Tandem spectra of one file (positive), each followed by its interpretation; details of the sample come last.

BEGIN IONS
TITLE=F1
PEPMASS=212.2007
212.2004 100 C13H26NO+ (precursor)
170.1872 6
170.1533 36 C10H20NO+
151.1065 5
137.0604 7
131.0872 6
123.0781 16
111.0800 6 C7H11O+
105.0442 6
97.1011 6 C7H13+
95.0865 8 C7H11+
END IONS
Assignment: [M+H]+ of C13H25NO; best candidate, uncertain: N-Ethyl-4-menthane-3-carboxamide, CCNC(=O)C1CC(C)CCC1C(C)C. Estimated probability 0.53. Retention 4.4 min.
Possible structures for C13H25NO [M+H]+ (probability): N-Ethyl-4-menthane-3-carboxamide, CCNC(=O)C1CC(C)CCC1C(C)C, p=53% | not listed, p=47%

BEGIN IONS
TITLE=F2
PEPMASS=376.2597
376.2600 100 C21H34N3O3+ (precursor)
358.2504 3 C21H32N3O2+
303.1901 5
302.1865 29 C17H24N3O2+
294.1895 4
293.1871 17
292.2025 29 C16H26N3O2+
275.1767 11 C16H23N2O2+
218.1266 8 C12H16N3O+
210.1308 3
209.1286 20 C11H17N2O2+
208.1431 6 C11H18N3O+
126.0545 4 C6H8NO2+
125.0695 3 C6H9N2O+
END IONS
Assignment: Likely CC(C)(C)C(=O)Nc1cc(NC(=O)C(C)(C)C)cc(NC(=O)C(C)(C)C)c1 (C21H33N3O3, [M+H]+). Likely class: Benzene and substituted derivatives. Estimated probability 0.71. Retention 4.4 min.
Possible structures for C21H33N3O3 [M+H]+ (probability): CC(C)(C)C(=O)Nc1cc(NC(=O)C(C)(C)C)cc(NC(=O)C(C)(C)C)c1, p=71% | not listed, p=29%

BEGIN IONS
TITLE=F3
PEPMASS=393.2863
391.2466 4
391.2051 6
378.2639 4
377.2641 20
376.2594 100 C21H34N3O3+
303.1907 6
302.1853 15
293.1858 9 C16H25N2O3+
292.2002 13 C16H26N3O2+
209.1299 6
193.0826 4
149.0218 35
119.0896 4
111.0467 4
END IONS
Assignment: [M+NH4]+ of C21H33N3O3; best candidate, uncertain: CC(C)(C)C(=O)Nc1cc(NC(=O)C(C)(C)C)cc(NC(=O)C(C)(C)C)c1. Estimated probability 0.62. Retention 4.4 min.
Possible structures for C21H33N3O3 [M+NH4]+ (probability): CC(C)(C)C(=O)Nc1cc(NC(=O)C(C)(C)C)cc(NC(=O)C(C)(C)C)c1, p=62% | N-[3,5-bis(2-methylbutanoylamino)phenyl]-2-methylbutanamide, CCC(C)C(=O)Nc1cc(NC(=O)C(C)CC)cc(NC(=O)C(C)CC)c1, p=5% | not listed, p=33%

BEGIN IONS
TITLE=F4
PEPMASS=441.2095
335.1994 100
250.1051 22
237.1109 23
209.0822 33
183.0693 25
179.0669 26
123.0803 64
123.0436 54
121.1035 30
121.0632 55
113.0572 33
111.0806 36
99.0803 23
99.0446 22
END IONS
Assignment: Low-mass fragments fit 99.0446 C5H7O2+. Formula: undetermined. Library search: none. Retention 4.9 min.

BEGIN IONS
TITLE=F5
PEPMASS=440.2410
440.2420 100 C24H35NNaO5+ (precursor)
336.2059 11
335.1971 39
311.1441 9
309.2130 9
181.0842 10
149.0951 10 C10H13O+
137.0975 14
128.0315 9 C3H7NNaO3+
123.0808 17
123.0405 13
121.1012 8 C9H13+
121.0631 10 C6H10NaO+
109.0999 8 C8H13+
END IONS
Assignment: Ion C24H35NNaO5+, likely [M+Na]+ of C24H35NO5; structure open. This scan alone may not settle the call. Estimated probability 0.84. Retention 4.9 min.

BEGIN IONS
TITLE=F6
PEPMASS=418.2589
271.2046 25 C19H27O+
267.2108 30 C20H27+
253.1948 100 C19H25+
243.2099 32 C18H27+
225.1643 28 C17H21+
215.1800 69 C16H23+
211.1471 26 C16H19+
173.1327 52 C13H17+
159.1162 68 C12H15+
123.1155 29 C9H15+
123.0806 20
121.1021 31 C9H13+
119.0855 23 C9H11+
106.0487 21 C3H8NO3+
END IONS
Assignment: Tentative composition C24H36NO5+. This ion alone may not settle the call. Estimated probability 0.58. Retention 5.0 min.

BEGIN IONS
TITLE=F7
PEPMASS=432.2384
372.2183 44 C22H30NO4+
354.2068 28 C22H28NO3+
196.0598 100 C9H10NO4+
187.1500 12
178.0484 14 C9H8NO3+
177.1640 12 C13H21+
170.0816 13 C8H12NO3+
156.0645 10 C7H10NO3+
144.0641 16 C6H10NO3+
140.0324 10
123.0805 10
123.0397 11
121.0973 16
97.0646 20 C6H9O+
END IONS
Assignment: Tentative composition C24H34NO6+. Estimated probability 0.89. Retention 5.0 min.

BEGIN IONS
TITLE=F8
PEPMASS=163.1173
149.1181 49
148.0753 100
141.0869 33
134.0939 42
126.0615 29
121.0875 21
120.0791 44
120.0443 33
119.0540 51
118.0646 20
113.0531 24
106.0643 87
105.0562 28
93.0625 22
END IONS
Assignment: Formula: undetermined. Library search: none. Retention 5.2 min.

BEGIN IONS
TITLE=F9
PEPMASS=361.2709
361.2722 100 C23H37O3+ (precursor)
162.1376 5
149.0957 5 C10H13O+
137.0955 7 C9H13O+
135.1173 5 C10H15+
123.0799 17
123.0422 5
115.0759 11 C6H11O2+
113.0587 7 C6H9O2+
109.1030 8
107.0876 7
99.0449 7 C5H7O2+
97.0643 10 C6H9O+
95.0876 7
END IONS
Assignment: Tentative composition C23H37O3+. This scan alone may not settle the call. Estimated probability 0.75. Retention 5.6 min.
Possible structures for C23H36O3 [M+H]+ (probability): COCCCC1CC2=CC(=O)CCC2(C)C2CCC3(C)C(O)CCC3C12, p=14% | CC12CCC(=O)C=C1CCC1C2CCC2(C)C1CCC2(O)CCCCO, p=5% | CC1CCC2C3C(OC(C)(C)O)CC4=CC(=O)CCC4(C)C3CCC12C, p=3% | not listed, p=78%

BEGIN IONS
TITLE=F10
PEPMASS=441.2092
267.1255 31
255.1194 28
197.0782 59
195.0998 30
181.0805 28
179.0692 30
165.0542 27 C9H9O3+
139.0740 28 C8H11O2+
137.0955 33 C9H13O+
137.0588 42
123.0808 64
123.0405 100
107.0835 31
97.0638 50 C6H9O+
END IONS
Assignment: Tentative composition C20H34NaO9+. This scan alone may not settle the call. Estimated probability 0.64. Retention 5.6 min.

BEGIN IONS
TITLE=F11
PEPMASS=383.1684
381.1916 39
255.1168 79
223.0930 47
179.0681 45
175.1474 41 C13H19+
139.0749 53 C8H11O2+
123.1153 41 C9H15+
123.0780 62
123.0427 88
121.1023 48
121.0616 63
109.1003 100 C8H13+
109.0659 41
97.0640 44 C6H9O+
END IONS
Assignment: Tentative composition C19H27O8+. This scan alone may not settle the call. Estimated probability 0.79. Retention 5.6 min.

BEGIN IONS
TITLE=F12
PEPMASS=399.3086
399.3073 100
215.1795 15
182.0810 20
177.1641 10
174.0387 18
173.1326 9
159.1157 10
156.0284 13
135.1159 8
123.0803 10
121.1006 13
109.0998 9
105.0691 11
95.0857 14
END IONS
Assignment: Low-mass fragments fit 173.1326 C13H17+, 121.1006 C9H13+, 95.0857 C7H11+. Formula: undetermined. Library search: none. Retention 5.6 min.

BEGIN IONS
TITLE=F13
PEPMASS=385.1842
255.1210 32
189.1642 41 C14H21+
188.0543 30
179.1056 16 C11H15O2+
170.0797 100
170.0445 24 C7H8NO4+
140.0683 16
140.0336 21 C6H6NO3+
137.0565 16
133.1000 18 C10H13+
123.0800 28
123.0406 25
111.0793 17 C7H11O+
95.0840 26 C7H11+
END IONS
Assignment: Tentative composition C20H25N4O4+. This scan alone may not settle the call. Estimated probability 0.62. Retention 5.7 min.

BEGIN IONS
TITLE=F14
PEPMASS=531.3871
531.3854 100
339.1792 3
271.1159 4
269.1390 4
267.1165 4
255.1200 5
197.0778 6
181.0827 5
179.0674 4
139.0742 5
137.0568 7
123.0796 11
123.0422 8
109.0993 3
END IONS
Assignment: Formula: undetermined. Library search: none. Retention 5.8 min.

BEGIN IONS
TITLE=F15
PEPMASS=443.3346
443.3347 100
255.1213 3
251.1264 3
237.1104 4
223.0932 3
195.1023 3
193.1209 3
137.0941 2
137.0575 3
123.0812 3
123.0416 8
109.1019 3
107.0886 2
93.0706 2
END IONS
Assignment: Low-mass fragments fit 109.1019 C8H13+, 93.0706 C7H9+. Formula: undetermined. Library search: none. Retention 5.8 min.

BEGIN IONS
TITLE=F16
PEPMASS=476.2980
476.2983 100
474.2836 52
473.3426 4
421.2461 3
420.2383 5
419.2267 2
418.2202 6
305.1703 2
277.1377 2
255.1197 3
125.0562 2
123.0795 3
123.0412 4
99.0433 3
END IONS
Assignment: Tentative composition C25H43NNaO6+. This scan alone may not settle the call. Retention 5.9 min.

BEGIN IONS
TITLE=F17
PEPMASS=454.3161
251.1123 19
250.1081 71
248.0921 28 C13H14NO4+
222.1124 34 C12H16NO3+
209.0778 18
207.0848 21
206.0796 100 C11H12NO3+
204.1013 19 C12H14NO2+
179.0690 22
178.1206 23
176.1075 41 C11H14NO+
151.1120 18 C10H15O+
149.0950 45 C10H13O+
123.0404 18
END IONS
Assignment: Tentative composition C25H44NO6+. This ion alone may not settle the call. Estimated probability 0.67. Retention 5.9 min.

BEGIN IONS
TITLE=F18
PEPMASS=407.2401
407.2412 100 C21H36NaO6+ (precursor)
293.1354 8 C14H22NaO5+
249.1057 7
237.1097 10
235.1309 7
193.0863 9 C11H13O3+
181.0820 9
179.1106 7
137.0576 7
131.0709 7 C6H11O3+
123.0800 24
123.0400 7
109.1019 17 C8H13+
97.0658 9 C6H9O+
END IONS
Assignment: Tentative composition C21H36NaO6+. This scan alone may not settle the call. Estimated probability 0.78. Retention 5.9 min.

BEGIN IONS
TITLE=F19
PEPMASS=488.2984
488.2976 100 C26H43NNaO6+ (precursor)
434.2479 9 C22H37NNaO6+
432.2351 8 C22H35NNaO6+
283.1214 6
264.1233 7 C14H18NO4+
251.0872 6 C11H16NaO5+
209.0795 13
197.0767 7
139.0757 10 C8H11O2+
135.0803 6 C9H11O+
123.0784 12
123.0431 6
113.0587 7 C6H9O2+
97.0643 7 C6H9O+
END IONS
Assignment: Tentative composition C26H43NNaO6+. Estimated probability 0.68. Retention 6.0 min.

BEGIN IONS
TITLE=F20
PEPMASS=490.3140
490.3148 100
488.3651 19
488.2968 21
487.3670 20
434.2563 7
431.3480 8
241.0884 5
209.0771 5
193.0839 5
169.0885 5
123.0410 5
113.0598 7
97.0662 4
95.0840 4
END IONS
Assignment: Formula: undetermined. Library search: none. Retention 6.0 min.

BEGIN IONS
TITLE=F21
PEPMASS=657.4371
527.2996 24 C31H43O7+
471.2383 21 C27H35O7+
433.1870 16 C23H29O8+
416.1826 10
415.1758 30 C23H27O7+
324.1880 30
323.1854 100 C18H27O5+
268.1252 15
267.1226 98 C14H19O5+
259.1674 11 C17H23O2+
219.1734 12 C15H23O+
209.0788 9
163.1106 17 C11H15O+
123.0417 9
END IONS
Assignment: [M+H]+ of C39H60O8; best candidate, uncertain: CC(C)(C)c1cc(CCC(=O)OCC(CO)(CO)COC(=O)CCc2cc(C(C)(C)C)c(O)c(C(C)(C)C)c2)cc(C(C)(C)C)c1O. Likely class: Benzene and substituted derivatives. Estimated probability 0.62. Retention 6.0 min.
Possible structures for C39H60O8 [M+H]+ (probability): CC(C)(C)c1cc(CCC(=O)OCC(CO)(CO)COC(=O)CCc2cc(C(C)(C)C)c(O)c(C(C)(C)C)c2)cc(C(C)(C)C)c1O, p=62% | CC(C)(C)c1cc(CCC(=O)OCC(C)(COC(=O)CCc2cc(C(C)(C)C)c(O)c(C(C)(C)C)c2)C(O)O)cc(C(C)(C)C)c1O, p=7% | not listed, p=31%

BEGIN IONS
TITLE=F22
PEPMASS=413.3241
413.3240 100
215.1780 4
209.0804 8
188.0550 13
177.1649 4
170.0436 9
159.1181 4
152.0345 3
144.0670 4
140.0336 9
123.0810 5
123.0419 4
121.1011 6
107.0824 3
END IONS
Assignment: Low-mass fragments fit 140.0336 C6H6NO3+, 121.1011 C9H13+. Formula: undetermined. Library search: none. Retention 6.1 min.

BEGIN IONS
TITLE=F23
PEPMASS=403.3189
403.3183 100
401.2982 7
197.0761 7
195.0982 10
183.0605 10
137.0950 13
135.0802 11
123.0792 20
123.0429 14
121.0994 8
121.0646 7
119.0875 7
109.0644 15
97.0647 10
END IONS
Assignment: Formula: undetermined. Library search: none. Retention 6.1 min.

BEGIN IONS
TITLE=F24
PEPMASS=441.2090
251.1252 50
237.1106 73
209.0777 66
197.0818 54
193.0816 56 C9H14NaO3+
181.0837 56
151.1468 62 C11H19+
149.1300 48
137.0559 57
123.1179 61
123.0791 80
123.0404 100
109.1006 88 C8H13+
95.0846 53 C7H11+
END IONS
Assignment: Tentative composition C20H34NaO9+. This scan alone may not settle the call. Estimated probability 0.79. Retention 6.2 min.

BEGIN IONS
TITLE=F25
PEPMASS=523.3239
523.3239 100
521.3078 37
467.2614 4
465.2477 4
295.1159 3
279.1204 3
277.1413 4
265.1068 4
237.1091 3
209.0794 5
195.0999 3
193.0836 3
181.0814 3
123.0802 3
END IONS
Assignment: Formula: undetermined. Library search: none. Retention 6.3 min.

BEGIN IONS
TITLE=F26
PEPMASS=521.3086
521.3087 100 C27H46NaO8+ (precursor)
519.3688 5
519.2915 4
466.2466 4
465.2434 14 C23H38NaO8+
293.1345 5 C14H22NaO5+
279.1207 5
221.1132 4 C11H18NaO3+
193.0843 5
181.0822 5
123.1151 5
123.0810 4
123.0408 7
109.1008 4 C8H13+
END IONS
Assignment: Ion C27H46NaO8+, likely [M+Na]+ of C27H46O8; structure open. This scan alone may not settle the call. Estimated probability 0.80. Retention 6.3 min.

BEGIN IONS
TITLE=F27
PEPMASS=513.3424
253.0711 53 C12H13O6+
235.0603 47 C12H11O5+
225.0759 33 C11H13O5+
209.0804 31
207.0652 70 C11H11O4+
189.0539 13 C11H9O3+
182.0524 12
181.0850 18
181.0495 100 C9H9O4+
179.0695 26
163.0748 51 C10H11O2+
161.0591 45 C10H9O2+
135.0800 14 C9H11O+
133.0646 14 C9H9O+
END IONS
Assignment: Ion C28H49O8+, likely [M+H]+ of C28H48O8; structure open. Estimated probability 0.86. Retention 6.4 min.

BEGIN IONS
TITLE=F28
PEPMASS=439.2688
237.1100 22
235.0584 49 C12H11O5+
207.0644 95 C11H11O4+
189.0524 22
181.0849 24
181.0501 100 C9H9O4+
179.0695 52
163.0751 73 C10H11O2+
161.0587 81 C10H9O2+
153.0554 25 C8H9O3+
135.0795 26 C9H11O+
133.0626 42
123.0410 36
109.0639 21 C7H9O+
END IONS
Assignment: Ion C24H39O7+, likely [M+H]+ of C24H38O7; structure open. Estimated probability 0.77. Retention 6.4 min.

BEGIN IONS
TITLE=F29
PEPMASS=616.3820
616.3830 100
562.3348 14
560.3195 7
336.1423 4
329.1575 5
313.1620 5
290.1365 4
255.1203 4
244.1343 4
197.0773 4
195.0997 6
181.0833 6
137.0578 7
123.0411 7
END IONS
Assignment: Mass differences fit C4H8 to 560.3195. Formula candidates: C33H55NNaO8+ (96% of fragment height). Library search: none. Retention 6.4 min.

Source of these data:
MS platform: impact HD
Run type: blank
Method: LC-MS/MS, Bruker impact HD
Study: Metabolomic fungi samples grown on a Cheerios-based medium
